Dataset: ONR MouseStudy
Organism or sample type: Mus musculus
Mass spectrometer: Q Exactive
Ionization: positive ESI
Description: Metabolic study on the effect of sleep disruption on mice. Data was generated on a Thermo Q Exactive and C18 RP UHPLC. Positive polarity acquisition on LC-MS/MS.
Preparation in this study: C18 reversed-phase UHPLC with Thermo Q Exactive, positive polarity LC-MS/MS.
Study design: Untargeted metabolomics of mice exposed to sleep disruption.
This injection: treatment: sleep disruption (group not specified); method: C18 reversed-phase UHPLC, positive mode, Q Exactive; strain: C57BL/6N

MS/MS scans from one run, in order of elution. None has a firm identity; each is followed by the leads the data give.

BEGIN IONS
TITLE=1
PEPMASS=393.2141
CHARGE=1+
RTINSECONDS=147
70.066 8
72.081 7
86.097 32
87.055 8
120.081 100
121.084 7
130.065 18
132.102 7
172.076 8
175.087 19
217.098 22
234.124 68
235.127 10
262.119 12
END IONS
Tentatively Asn-Phe-Leu, CC(C)CC(NC(=O)C(Cc1ccccc1)NC(=O)C(N)CC(N)=O)C(=O)O or a related isomer (C19H28N4O5, [M+H]+). (p = 0.53).
Structure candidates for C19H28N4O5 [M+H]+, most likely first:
Asn-Phe-Leu, CC(C)CC(NC(=O)C(Cc1ccccc1)NC(=O)C(N)CC(N)=O)C(=O)O: 0.32
Asn-Phe-Ile, CCC(C)C(NC(=O)C(Cc1ccccc1)NC(=O)C(N)CC(N)=O)C(=O)O: 0.09
none of these: 0.59
Peaks:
70.066 = C4H8N+
72.081 = C4H10N+
86.097 = C5H12N+
87.055 = C3H7N2O+
120.081 = C8H10N+
130.065 = C9H8N+
132.102 = C6H14NO2+
172.076 = C11H10NO+
175.087 = C10H11N2O+
217.098 = C12H13N2O2+ (C7H16N2O3 lost)
234.124 = C12H16N3O2+ (C7H13NO3 lost)
262.119 = C13H16N3O3+ (C6H13NO2 lost)

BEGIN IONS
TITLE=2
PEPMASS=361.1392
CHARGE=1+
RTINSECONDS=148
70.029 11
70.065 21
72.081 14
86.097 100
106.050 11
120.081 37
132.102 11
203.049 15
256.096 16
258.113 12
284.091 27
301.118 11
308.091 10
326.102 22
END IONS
Tentative composition C18H21N2O6+. Another ion of the same compound would help confirm this. (p = 0.62).
Peaks:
70.029 = C3H4NO+
70.065 = C4H8N+
72.081 = C4H10N+
86.097 = C5H12N+
106.050 = C3H8NO3+
120.081 = C8H10N+
132.102 = C6H14NO2+
256.096 = C15H14NO3+ (C3H7NO3 lost)
258.113 = C15H16NO3+ (C3H5NO3 lost)
284.091 = C16H14NO4+ (C2H7NO2 lost)
301.118 = C16H17N2O4+ (C2H4O2 lost)
308.091 = C18H14NO4+ (2 H2O + NH3 lost)
326.102 = C18H16NO5+ (H2O + NH3 lost)

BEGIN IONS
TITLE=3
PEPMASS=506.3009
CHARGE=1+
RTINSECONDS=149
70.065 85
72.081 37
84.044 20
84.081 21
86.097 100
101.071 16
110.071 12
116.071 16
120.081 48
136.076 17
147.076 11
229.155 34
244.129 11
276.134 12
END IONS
Small ions: 147.076 C5H11N2O3+, 120.081 C8H10N+, 116.071 C5H10NO2+, 110.071 C5H8N3+, 101.071 C4H9N2O+, 86.097 C5H12N+, 84.081 C5H10N+, 84.044 C4H6NO+, 72.081 C4H10N+, 70.065 C4H8N+. Commonly read as 120.081 (phenylalanine immonium), 86.097 (leucine or isoleucine immonium), 84.081 (lysine or pipecolate immonium), though other structures fit. Candidate ion formulas, none certain: C30H40N3O4+ (100% of fragment height). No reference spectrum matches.

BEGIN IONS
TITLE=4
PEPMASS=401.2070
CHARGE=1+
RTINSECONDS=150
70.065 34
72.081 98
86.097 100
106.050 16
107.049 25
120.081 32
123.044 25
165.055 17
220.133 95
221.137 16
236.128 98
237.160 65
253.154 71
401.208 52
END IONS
C22H29N2O5+; most likely C22H28N2O5 as [M+H]+. No structure assigned. (p = 0.88).
Structure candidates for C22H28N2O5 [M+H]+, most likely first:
O=C(CCc1ccc(O)cc1)NCCCCNC(=O)CCc1ccc(O)c(O)c1 (in silico): 0.22
none of these: 0.78
Peaks:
70.065 = C4H8N+
72.081 = C4H10N+
86.097 = C5H12N+
106.050 = C3H8NO3+
107.049 = C7H7O+
120.081 = C8H10N+
123.044 = C7H7O2+
165.055 = C9H9O3+
220.133 = C13H18NO2+ (C9H11NO3 lost)
236.128 = C13H18NO3+ (C9H11NO2 lost)
237.160 = C13H21N2O2+ (C9H8O3 lost)
253.154 = C13H21N2O3+ (C9H8O2 lost)
401.208 = C22H29N2O5+ (precursor)

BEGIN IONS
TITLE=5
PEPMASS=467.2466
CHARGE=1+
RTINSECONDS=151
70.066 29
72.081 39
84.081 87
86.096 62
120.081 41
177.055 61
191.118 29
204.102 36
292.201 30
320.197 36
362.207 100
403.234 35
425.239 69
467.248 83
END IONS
Small ions: 120.081 C8H10N+, 86.096 C5H12N+, 84.081 C5H10N+, 72.081 C4H10N+, 70.066 C4H8N+. Commonly read as 120.081 (phenylalanine immonium), 86.096 (leucine or isoleucine immonium), 84.081 (lysine or pipecolate immonium), though other structures fit. No confident formula. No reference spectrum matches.

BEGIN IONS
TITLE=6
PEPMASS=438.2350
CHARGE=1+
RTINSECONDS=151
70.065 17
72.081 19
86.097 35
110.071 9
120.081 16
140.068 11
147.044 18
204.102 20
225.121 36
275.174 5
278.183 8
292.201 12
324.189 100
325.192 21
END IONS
Ion formula C25H32N3O4+; adduct and structure open.

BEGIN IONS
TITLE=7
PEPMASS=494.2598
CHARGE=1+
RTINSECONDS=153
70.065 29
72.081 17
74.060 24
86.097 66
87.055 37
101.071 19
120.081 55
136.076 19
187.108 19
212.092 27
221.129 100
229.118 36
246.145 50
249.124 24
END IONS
Small ions: 136.076 C8H10NO+, 120.081 C8H10N+, 101.071 C4H9N2O+, 87.055 C3H7N2O+, 86.097 C5H12N+, 74.060 C3H8NO+, 72.081 C4H10N+, 70.065 C4H8N+. Commonly read as 136.076 (tyrosine immonium), 120.081 (phenylalanine immonium), 86.097 (leucine or isoleucine immonium), though other structures fit. No confident formula. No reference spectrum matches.

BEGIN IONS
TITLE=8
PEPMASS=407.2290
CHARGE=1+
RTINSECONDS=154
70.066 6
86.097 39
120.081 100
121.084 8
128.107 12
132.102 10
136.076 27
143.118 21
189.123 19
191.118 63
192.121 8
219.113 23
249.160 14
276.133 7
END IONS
C20H31N4O5+; most likely C20H30N4O5 as [M+H]+. No structure assigned. Likely class: Polypeptides. (p = 0.96).
Structure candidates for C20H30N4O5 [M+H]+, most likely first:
CCC(C)C(NC(=O)CNC(=O)C(Cc1ccccc1)NC(=O)C(C)N)C(=O)O (in silico): 0.10
CC(C)CC(NC(=O)CNC(=O)C(Cc1ccccc1)NC(=O)C(C)N)C(=O)O (in silico): 0.03
none of these: 0.87
Peaks:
70.066 = C4H8N+
86.097 = C5H12N+
120.081 = C8H10N+
128.107 = C7H14NO+
132.102 = C6H14NO2+
136.076 = C8H10NO+
143.118 = C7H15N2O+
189.123 = C8H17N2O3+
191.118 = C11H15N2O+
219.113 = C12H15N2O2+ (C8H16N2O3 lost)
249.160 = C14H21N2O2+ (C6H10N2O3 lost)
276.133 = C14H18N3O3+ (C6H13NO2 lost)

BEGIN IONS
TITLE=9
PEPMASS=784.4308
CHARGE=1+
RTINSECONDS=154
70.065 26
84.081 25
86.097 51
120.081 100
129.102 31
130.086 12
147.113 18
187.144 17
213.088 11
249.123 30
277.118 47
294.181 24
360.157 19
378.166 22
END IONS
Small ions: 129.102 C6H13N2O+, 120.081 C8H10N+, 86.097 C5H12N+, 84.081 C5H10N+, 70.065 C4H8N+. Commonly read as 120.081 (phenylalanine immonium), 86.097 (leucine or isoleucine immonium), 84.081 (lysine or pipecolate immonium), though other structures fit. No confident formula. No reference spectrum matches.

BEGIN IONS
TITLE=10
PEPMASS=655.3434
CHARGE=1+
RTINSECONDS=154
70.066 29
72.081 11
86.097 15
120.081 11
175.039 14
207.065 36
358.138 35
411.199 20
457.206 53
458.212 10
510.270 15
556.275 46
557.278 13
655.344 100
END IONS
Tentative composition C31H48N6NaO8+. (p = 0.68).
Peaks:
70.066 = C4H8N+
72.081 = C4H10N+
86.097 = C5H12N+
120.081 = C8H10N+
175.039 = C10H7O3+
655.344 = C31H48N6NaO8+ (precursor)

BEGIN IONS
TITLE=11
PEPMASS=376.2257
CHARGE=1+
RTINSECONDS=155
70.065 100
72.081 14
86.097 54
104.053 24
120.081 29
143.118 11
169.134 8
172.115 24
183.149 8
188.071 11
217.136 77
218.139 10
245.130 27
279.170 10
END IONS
C20H30N3O4+; most likely C20H29N3O4 as [M+H]+. No structure assigned. (p = 0.75).
Peaks:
70.065 = C4H8N+
72.081 = C4H10N+
86.097 = C5H12N+
120.081 = C8H10N+
143.118 = C7H15N2O+
169.134 = C9H17N2O+
183.149 = C10H19N2O+ (C10H11NO3 lost)
188.071 = C11H10NO2+ (C9H20N2O2 lost)
279.170 = C15H23N2O3+ (C5H7NO lost)

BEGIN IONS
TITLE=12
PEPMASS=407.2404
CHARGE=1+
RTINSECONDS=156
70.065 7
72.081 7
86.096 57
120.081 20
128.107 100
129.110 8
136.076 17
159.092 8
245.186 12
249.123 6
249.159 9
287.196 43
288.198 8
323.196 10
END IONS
Small ions: 159.092 C10H11N2+, 120.081 C8H10N+, 86.096 C5H12N+, 72.081 C4H10N+, 70.065 C4H8N+. Commonly read as 120.081 (phenylalanine immonium), 86.096 (leucine or isoleucine immonium), though other structures fit. No confident formula. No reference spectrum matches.

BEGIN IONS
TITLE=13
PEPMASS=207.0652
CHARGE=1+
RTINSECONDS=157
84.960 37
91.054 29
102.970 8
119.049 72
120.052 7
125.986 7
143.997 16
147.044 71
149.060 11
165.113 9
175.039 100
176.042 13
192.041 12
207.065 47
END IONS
[M+H-H2O]+ of C11H12O5, probably Sinapic acid, COc1cc(C=CC(=O)O)cc(OC)c1O. Likely class: Cinnamic acids and derivatives. (p = 0.83).
Structure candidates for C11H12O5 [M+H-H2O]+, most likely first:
Sinapic acid, COc1cc(C=CC(=O)O)cc(OC)c1O: 0.83
none of these: 0.17
Peaks:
91.054 = C7H7+ benzyl/tropylium
119.049 = C8H7O+ (C3H4O3 lost)
147.044 = C9H7O2+ coumaroyl acylium
149.060 = C9H9O2+ (C2H2O2 lost)
175.039 = C10H7O3+ (CH4O lost)
192.041 = C10H8O4+•
207.065 = C11H11O4+ (precursor)

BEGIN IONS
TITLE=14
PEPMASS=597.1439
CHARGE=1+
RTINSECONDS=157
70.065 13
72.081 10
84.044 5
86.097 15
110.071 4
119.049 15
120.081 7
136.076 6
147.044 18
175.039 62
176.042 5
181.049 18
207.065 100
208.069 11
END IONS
Small ions: 136.076 C8H10NO+, 120.081 C8H10N+, 86.097 C5H12N+, 84.044 C4H6NO+, 72.081 C4H10N+, 70.065 C4H8N+. No confident formula. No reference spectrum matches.

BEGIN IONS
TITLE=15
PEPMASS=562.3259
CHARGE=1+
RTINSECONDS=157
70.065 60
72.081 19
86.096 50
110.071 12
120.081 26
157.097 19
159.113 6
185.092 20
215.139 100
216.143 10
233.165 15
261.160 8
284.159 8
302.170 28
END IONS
Tentative composition C28H44N5O7+. A better scan would help confirm this. (p = 0.72).
Peaks:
70.065 = C4H8N+
72.081 = C4H10N+
86.096 = C5H12N+
110.071 = C5H8N3+
120.081 = C8H10N+
157.097 = C7H13N2O2+
159.113 = C7H15N2O2+
185.092 = C8H13N2O3+
215.139 = C10H19N2O3+
233.165 = C14H21N2O+
261.160 = C15H21N2O2+
284.159 = C13H22N3O4+
302.170 = C13H24N3O5+

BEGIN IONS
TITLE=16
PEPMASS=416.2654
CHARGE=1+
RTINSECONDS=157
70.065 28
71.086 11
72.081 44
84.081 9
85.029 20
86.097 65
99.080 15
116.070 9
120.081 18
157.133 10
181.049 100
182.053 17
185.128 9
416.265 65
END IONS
C21H38NO7+; most likely C21H37NO7 as [M+H]+. No structure assigned. A better scan would help confirm this. (p = 0.87).
Peaks:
70.065 = C4H8N+
71.086 = C5H11+
72.081 = C4H10N+
84.081 = C5H10N+
85.029 = C4H5O2+
86.097 = C5H12N+
99.080 = C6H11O+
116.070 = C5H10NO2+
120.081 = C8H10N+
181.049 = C9H9O4+
416.265 = C21H38NO7+ (precursor)

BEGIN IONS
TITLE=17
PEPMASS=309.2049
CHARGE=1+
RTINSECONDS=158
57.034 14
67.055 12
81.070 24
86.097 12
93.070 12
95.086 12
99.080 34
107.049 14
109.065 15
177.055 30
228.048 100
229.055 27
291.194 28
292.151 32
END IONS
Mass differences fit H2O to 291.194. Small ions: 109.065 C7H9O+, 99.080 C6H11O+, 95.086 C7H11+, 93.070 C7H9+, 86.097 C5H12N+, 81.070 C6H9+, 67.055 C5H7+, 57.034 C3H5O+. No confident formula. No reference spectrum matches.

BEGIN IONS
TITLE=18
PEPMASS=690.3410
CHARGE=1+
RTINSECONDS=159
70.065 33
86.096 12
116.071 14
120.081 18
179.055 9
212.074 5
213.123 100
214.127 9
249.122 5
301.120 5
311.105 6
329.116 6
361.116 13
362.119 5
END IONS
C30H52N5O11S+; most likely C30H51N5O11S as [M+H]+. No structure assigned. (p = 0.86).
Structure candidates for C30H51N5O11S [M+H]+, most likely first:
CSCCC(NCC(=O)C(O)C(O)C(O)CO)C(=O)NC(C)C(=O)NC(CC(C)C)C(=O)N1CCCC1C(=O)N1CCCC1C(=O)O (in silico): 0.20
none of these: 0.80
Peaks:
70.065 = C4H8N+
86.096 = C5H12N+
116.071 = C5H10NO2+
120.081 = C8H10N+
212.074 = C10H14NO2S+
213.123 = C10H17N2O3+
249.122 = C13H17N2O3+

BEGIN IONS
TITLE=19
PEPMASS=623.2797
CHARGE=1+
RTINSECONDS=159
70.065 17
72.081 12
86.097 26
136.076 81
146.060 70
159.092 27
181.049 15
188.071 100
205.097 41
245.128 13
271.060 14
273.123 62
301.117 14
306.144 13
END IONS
Tentative composition C31H39N6O8+. (p = 0.76).
Peaks:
70.065 = C4H8N+
72.081 = C4H10N+
86.097 = C5H12N+
136.076 = C8H10NO+
146.060 = C9H8NO+
159.092 = C10H11N2+
181.049 = C9H9O4+
188.071 = C11H10NO2+
205.097 = C11H13N2O2+
245.128 = C14H17N2O2+
273.123 = C15H17N2O3+
301.117 = C16H17N2O4+
306.144 = C15H20N3O4+

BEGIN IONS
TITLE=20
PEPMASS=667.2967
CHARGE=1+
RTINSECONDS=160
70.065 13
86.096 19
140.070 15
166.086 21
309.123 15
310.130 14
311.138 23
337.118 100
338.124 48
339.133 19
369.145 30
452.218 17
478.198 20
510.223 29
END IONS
Tentative composition C34H43N4O10+. (p = 0.72).
Peaks:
70.065 = C4H8N+
86.096 = C5H12N+
140.070 = C7H10NO2+
166.086 = C9H12NO2+
309.123 = C18H17N2O3+
310.130 = C15H20NO6+
311.138 = C18H19N2O3+
337.118 = C19H17N2O4+
339.133 = C19H19N2O4+
369.145 = C20H21N2O5+
452.218 = C25H30N3O5+
478.198 = C26H28N3O6+ (C8H15NO4 lost)
510.223 = C27H32N3O7+ (C7H11NO3 lost)

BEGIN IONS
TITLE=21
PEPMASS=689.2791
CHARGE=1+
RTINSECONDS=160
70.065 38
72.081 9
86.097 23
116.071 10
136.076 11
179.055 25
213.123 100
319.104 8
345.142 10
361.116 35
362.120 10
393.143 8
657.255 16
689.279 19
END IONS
Mass differences fit CH4O to 657.255. Small ions: 116.071 C5H10NO2+, 86.097 C5H12N+, 72.081 C4H10N+, 70.065 C4H8N+. Commonly read as 86.097 (leucine or isoleucine immonium), 70.065 (proline immonium), though other structures fit. No confident formula. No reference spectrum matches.

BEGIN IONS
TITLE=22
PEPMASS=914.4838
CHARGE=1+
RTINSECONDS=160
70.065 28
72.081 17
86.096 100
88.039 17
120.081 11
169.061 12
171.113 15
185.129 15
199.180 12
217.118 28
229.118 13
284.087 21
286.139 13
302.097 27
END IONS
Tentative composition C40H68N9O15+. (p = 0.78).
Peaks:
70.065 = C4H8N+
72.081 = C4H10N+
86.096 = C5H12N+
88.039 = C3H6NO2+
120.081 = C8H10N+
169.061 = C7H9N2O3+
171.113 = C8H15N2O2+
185.129 = C9H17N2O2+
199.180 = C11H23N2O+
217.118 = C9H17N2O4+
229.118 = C10H17N2O4+
284.087 = C11H14N3O6+

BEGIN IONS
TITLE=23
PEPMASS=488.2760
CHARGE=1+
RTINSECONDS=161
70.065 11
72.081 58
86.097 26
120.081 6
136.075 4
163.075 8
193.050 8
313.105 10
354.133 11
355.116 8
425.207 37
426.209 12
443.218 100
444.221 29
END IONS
Mass differences fit C2H7N to 443.218. Small ions: 120.081 C8H10N+, 86.097 C5H12N+, 72.081 C4H10N+, 70.065 C4H8N+. Commonly read as 86.097 (leucine or isoleucine immonium), though other structures fit. No confident formula. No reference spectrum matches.

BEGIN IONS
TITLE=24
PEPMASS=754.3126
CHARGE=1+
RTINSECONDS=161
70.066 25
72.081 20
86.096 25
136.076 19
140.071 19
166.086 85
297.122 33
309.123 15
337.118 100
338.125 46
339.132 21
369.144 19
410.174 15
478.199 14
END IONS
Small ions: 136.076 C8H10NO+, 86.096 C5H12N+, 72.081 C4H10N+, 70.066 C4H8N+. Commonly read as 136.076 (tyrosine immonium), 86.096 (leucine or isoleucine immonium), 70.066 (proline immonium), though other structures fit. No confident formula. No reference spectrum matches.

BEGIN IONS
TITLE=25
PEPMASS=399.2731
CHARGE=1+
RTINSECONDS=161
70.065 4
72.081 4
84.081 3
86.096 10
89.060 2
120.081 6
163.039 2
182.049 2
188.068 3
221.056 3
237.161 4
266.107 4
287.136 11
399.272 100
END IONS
Small ions: 120.081 C8H10N+, 89.060 C4H9O2+, 86.096 C5H12N+, 84.081 C5H10N+, 72.081 C4H10N+, 70.065 C4H8N+. Commonly read as 120.081 (phenylalanine immonium), 89.060 (polyethylene glycol unit), 86.096 (leucine or isoleucine immonium), though other structures fit. No confident formula. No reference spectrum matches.

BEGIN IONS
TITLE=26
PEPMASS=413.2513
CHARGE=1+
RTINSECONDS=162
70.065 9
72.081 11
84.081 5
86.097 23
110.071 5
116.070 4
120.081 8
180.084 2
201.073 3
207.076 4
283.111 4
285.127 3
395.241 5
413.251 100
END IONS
Mass differences fit H2O to 395.241. Small ions: 120.081 C8H10N+, 116.070 C5H10NO2+, 110.071 C5H8N3+, 86.097 C5H12N+, 84.081 C5H10N+, 72.081 C4H10N+, 70.065 C4H8N+. Commonly read as 120.081 (phenylalanine immonium), 110.071 (histidine immonium), 86.097 (leucine or isoleucine immonium), though other structures fit. Candidate ion formulas, none certain: C18H33N6O5+ (78% of fragment height). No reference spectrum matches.

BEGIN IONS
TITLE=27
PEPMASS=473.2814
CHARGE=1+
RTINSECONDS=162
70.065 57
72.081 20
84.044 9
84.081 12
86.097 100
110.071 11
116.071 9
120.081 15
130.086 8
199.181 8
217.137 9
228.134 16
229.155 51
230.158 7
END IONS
Small ions: 120.081 C8H10N+, 116.071 C5H10NO2+, 110.071 C5H8N3+, 86.097 C5H12N+, 84.081 C5H10N+, 84.044 C4H6NO+, 72.081 C4H10N+, 70.065 C4H8N+. Commonly read as 86.097 (leucine or isoleucine immonium), 70.065 (proline immonium), though other structures fit. No confident formula. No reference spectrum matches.

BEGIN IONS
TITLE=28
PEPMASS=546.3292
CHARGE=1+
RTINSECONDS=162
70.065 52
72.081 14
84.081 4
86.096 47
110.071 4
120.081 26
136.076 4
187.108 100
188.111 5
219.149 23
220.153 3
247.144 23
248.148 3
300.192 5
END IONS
C28H44N5O6+; most likely C28H43N5O6 as [M+H]+. No structure assigned. Likely class: Polypeptides. (p = 0.88).
Peaks:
70.065 = C4H8N+
72.081 = C4H10N+
86.096 = C5H12N+
120.081 = C8H10N+
136.076 = C8H10NO+
187.108 = C8H15N2O3+
219.149 = C13H19N2O+
247.144 = C14H19N2O2+
300.192 = C14H26N3O4+

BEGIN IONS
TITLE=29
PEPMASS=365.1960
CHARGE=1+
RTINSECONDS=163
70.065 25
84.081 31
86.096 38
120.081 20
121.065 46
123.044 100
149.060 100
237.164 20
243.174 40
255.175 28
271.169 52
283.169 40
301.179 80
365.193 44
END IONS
Mass differences fit CH2O2 + H2O to 301.179. Small ions: 120.081 C8H10N+, 86.096 C5H12N+, 84.081 C5H10N+, 70.065 C4H8N+. Commonly read as 120.081 (phenylalanine immonium), 86.096 (leucine or isoleucine immonium), 84.081 (lysine or pipecolate immonium), though other structures fit. Candidate ion formulas, none certain: C21H25N4O2+ (93% of fragment height). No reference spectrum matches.
